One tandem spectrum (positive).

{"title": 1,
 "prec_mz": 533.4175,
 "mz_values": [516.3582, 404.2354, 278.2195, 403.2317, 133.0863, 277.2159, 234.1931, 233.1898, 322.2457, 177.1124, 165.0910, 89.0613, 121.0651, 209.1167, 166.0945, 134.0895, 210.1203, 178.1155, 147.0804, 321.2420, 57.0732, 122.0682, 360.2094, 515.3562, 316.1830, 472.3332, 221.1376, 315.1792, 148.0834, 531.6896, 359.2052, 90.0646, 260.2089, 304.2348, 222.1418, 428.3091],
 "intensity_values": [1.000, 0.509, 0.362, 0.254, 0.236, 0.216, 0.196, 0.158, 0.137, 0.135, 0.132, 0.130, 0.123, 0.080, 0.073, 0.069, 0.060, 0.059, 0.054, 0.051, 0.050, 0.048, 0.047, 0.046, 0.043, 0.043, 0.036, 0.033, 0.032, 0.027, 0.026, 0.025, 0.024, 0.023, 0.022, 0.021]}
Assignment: Low-mass fragments fit 133.0863 C6H13O3+, 121.0651 C8H9O+. RT 68 s.

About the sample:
Species: Rattus norvegicus
Method: positive mode
Treatment: 10 minutes exercise
Material: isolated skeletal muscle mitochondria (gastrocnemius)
Strain: high capacity runner (HCR)
Project: Metabolomics Workbench ST000671 - GNPS - LCR/HCR rat mitochondrial study
Tags: Metabolomics Workbench, ST000671, MS analysis
